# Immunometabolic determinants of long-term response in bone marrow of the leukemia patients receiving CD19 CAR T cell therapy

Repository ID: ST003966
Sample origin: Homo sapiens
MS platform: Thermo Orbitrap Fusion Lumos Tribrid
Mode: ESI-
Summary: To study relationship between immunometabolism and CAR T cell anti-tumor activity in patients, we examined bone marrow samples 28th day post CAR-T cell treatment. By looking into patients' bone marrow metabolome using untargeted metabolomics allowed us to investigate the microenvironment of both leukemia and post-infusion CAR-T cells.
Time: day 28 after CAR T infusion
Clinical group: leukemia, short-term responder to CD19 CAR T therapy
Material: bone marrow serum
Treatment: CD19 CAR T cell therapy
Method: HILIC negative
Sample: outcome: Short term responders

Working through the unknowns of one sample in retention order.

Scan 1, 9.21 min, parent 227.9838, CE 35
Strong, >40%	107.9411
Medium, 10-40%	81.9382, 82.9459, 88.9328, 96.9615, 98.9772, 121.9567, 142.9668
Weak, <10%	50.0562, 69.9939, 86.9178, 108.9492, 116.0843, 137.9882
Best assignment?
Reads as inorganic or metal-containing ion. Confidence 0.80.

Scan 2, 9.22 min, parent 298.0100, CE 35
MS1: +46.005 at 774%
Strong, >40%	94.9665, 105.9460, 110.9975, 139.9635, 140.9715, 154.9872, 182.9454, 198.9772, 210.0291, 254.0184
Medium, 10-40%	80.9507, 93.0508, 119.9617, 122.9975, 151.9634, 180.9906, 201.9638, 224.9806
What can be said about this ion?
Reads as inorganic or metal-containing ion. Confidence 0.80.

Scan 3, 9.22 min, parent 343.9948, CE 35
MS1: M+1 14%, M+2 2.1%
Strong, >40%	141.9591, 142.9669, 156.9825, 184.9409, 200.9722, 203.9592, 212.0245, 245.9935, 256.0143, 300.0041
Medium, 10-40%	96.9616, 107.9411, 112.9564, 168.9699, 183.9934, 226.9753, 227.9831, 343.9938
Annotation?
Reads as inorganic or metal-containing ion. Confidence 0.80.

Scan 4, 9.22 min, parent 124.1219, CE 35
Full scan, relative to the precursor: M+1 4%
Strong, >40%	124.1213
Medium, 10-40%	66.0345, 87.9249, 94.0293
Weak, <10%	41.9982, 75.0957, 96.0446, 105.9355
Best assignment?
No confident formula. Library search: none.

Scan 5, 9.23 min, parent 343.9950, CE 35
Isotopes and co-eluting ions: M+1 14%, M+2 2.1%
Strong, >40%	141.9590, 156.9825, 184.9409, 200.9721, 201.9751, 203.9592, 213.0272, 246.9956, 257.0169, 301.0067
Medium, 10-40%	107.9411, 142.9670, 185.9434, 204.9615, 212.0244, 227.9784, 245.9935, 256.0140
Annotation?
Reads as inorganic or metal-containing ion. Confidence 0.80.

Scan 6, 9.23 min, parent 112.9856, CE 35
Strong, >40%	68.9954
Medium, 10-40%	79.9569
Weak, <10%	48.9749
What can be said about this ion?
Likely Trifluoroacetic acid, O=C(O)C(F)(F)F (C2HF3O2, [M-H]-). Likely class: Carboxylic acids and derivatives. Confidence 0.75. The spectrum may be mixed.
Candidates for C2HF3O2 [M-H]-, with the chance of each: Trifluoroacetic acid, O=C(O)C(F)(F)F: 75%; 2,2-difluoro-2-hydroxyacetyl fluoride, O=C(F)C(O)(F)F: 4%; something else: 21%
Annotated peaks: 68.9954 CF3- (CO2 lost)

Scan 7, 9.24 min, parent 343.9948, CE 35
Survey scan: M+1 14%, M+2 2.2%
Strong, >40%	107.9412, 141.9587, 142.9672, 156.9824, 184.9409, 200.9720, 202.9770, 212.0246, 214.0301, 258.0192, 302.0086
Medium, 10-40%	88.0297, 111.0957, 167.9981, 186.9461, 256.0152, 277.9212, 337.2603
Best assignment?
Reads as inorganic or metal-containing ion. A better scan would help confirm this. Confidence 0.78.

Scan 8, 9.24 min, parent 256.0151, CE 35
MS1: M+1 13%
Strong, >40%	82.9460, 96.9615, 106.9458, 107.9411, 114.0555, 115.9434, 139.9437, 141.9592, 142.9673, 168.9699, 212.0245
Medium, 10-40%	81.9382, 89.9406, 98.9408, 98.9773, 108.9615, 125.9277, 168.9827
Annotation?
Reads as inorganic or metal-containing ion. Confidence 0.80.

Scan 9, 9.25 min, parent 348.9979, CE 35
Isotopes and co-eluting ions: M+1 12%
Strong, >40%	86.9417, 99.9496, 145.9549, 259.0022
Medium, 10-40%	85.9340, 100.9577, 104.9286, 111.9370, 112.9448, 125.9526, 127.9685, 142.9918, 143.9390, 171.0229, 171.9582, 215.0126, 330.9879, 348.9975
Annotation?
Reads as inorganic or metal-containing ion. Confidence 0.80.

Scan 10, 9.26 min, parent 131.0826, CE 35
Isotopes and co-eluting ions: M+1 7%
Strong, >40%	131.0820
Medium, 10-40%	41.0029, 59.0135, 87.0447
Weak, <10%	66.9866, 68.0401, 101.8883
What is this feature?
Likely formula C5H12N2O2 ([M-H]-, ion C5H11N2O2-). Confidence 0.89.
Annotated peaks: 41.0029 C2HO- (C3H10N2O lost); 59.0135 C2H3O2- (C3H8N2 lost); 87.0447 C4H7O2- (CH4N2 lost); 131.0820 C5H11N2O2- precursor

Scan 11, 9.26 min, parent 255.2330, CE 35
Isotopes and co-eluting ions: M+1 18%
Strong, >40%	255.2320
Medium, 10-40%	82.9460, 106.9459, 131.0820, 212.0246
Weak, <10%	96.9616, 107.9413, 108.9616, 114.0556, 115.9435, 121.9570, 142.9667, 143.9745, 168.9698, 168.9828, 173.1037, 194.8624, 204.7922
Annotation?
Likely formula C16H32O2 ([M-H]-, ion C16H31O2-).

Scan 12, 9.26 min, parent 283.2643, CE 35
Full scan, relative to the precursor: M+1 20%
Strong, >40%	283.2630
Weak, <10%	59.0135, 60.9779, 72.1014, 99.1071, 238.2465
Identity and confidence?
Likely formula C18H36O2 ([M-H]-, ion C18H35O2-).

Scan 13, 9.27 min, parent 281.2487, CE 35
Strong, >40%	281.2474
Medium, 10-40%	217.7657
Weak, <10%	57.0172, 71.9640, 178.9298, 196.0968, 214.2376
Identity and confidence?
Ion formula probably C18H33O2-.

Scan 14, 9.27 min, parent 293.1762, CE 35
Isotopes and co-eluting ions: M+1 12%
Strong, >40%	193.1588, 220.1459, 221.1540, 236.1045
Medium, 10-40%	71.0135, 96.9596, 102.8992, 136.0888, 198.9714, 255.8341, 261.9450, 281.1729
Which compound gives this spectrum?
[M-H]- of C17H26O4; probably CC(C)(C)C1=CC(O)(CCC(=O)O)C=C(C(C)(C)C)C1=O or a near isomer. Likely class: Prenol lipids. Confidence 0.80.
Candidates for C17H26O4 [M-H]-, with the chance of each: CC(C)(C)C1=CC(O)(CCC(=O)O)C=C(C(C)(C)C)C1=O: 43%; something else: 57%
Annotated peaks: 71.0135 C3H3O2-; 136.0888 C9H12O-•; 193.1588 C13H21O-; 220.1459 C14H20O2-•; 221.1540 C14H21O2- (C3H4O2 lost); 236.1045 C13H16O4-•

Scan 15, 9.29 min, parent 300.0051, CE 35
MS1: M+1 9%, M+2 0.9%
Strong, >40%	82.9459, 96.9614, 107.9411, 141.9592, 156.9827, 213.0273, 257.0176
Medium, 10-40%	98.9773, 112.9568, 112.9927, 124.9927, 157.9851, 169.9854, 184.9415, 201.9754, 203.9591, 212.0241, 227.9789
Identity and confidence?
Reads as inorganic or metal-containing ion. Confidence 0.80.

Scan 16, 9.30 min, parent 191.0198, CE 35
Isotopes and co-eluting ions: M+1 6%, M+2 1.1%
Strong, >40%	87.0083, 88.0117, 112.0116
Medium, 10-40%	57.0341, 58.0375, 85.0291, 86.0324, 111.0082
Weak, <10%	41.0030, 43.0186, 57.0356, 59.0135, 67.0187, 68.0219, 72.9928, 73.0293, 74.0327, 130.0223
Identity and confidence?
The ion is C6H7O7-. Some main peaks are unassigned, so the spectrum may be mixed.

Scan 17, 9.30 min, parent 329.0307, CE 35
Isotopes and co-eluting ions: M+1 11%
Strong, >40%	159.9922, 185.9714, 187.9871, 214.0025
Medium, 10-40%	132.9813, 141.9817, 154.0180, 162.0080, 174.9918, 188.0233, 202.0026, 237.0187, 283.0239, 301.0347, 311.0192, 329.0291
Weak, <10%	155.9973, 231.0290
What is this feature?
Ion formula probably C16H9O8-. The call may need more than this one scan. Some main peaks are unassigned, so the spectrum may be mixed.

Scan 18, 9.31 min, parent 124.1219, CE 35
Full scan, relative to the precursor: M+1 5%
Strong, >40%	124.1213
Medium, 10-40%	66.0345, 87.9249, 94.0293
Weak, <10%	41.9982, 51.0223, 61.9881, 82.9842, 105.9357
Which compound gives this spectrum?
No confident formula. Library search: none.

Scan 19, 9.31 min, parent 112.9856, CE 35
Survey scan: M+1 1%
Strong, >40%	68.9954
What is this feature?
Likely Trifluoroacetic acid, O=C(O)C(F)(F)F (C2HF3O2, [M-H]-). Likely class: Carboxylic acids and derivatives. Confidence 0.81.
Candidates for C2HF3O2 [M-H]-, with the chance of each: Trifluoroacetic acid, O=C(O)C(F)(F)F: 81%; something else: 19%
Annotated peaks: 68.9954 CF3- (CO2 lost)

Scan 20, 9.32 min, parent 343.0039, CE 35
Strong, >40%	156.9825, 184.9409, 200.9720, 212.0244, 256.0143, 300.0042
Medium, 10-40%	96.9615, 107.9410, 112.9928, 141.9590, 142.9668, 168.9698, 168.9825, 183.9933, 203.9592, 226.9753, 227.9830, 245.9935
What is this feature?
Reads as inorganic or metal-containing ion. Confidence 0.80.

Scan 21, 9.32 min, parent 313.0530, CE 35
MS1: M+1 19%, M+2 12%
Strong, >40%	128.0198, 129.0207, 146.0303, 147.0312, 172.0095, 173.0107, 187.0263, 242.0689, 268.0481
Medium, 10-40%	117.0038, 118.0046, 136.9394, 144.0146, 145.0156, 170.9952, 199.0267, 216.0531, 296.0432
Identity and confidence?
No confident formula. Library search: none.

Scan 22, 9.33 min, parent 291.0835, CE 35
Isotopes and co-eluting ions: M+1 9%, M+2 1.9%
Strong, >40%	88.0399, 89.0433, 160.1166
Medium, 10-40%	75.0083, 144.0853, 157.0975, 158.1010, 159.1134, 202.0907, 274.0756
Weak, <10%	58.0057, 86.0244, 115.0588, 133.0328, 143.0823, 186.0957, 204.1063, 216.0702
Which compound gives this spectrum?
[M-H]- of C10H16N2O8; probably EDTA, O=C(O)CN(CCN(CC(=O)O)CC(=O)O)CC(=O)O or a near isomer. Some main peaks are unassigned, so the spectrum may be mixed.

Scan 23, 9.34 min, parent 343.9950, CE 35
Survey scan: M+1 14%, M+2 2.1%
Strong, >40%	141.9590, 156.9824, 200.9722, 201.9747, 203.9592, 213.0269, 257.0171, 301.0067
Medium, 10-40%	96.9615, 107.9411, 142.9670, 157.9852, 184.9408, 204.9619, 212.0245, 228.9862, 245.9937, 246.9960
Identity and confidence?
Reads as inorganic or metal-containing ion. Confidence 0.80.

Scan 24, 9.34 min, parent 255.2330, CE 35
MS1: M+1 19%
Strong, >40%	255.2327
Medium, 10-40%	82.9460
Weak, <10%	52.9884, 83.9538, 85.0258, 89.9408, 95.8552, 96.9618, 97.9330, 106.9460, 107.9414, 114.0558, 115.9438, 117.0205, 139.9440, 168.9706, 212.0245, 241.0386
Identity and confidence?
Likely formula C16H32O2 ([M-H]-, ion C16H31O2-).

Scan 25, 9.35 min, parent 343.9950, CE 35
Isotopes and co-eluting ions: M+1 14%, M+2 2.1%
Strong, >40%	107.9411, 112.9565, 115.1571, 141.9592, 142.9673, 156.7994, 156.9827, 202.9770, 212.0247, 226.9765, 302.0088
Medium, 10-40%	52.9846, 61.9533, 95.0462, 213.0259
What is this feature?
Reads as inorganic or metal-containing ion. Confidence 0.65.
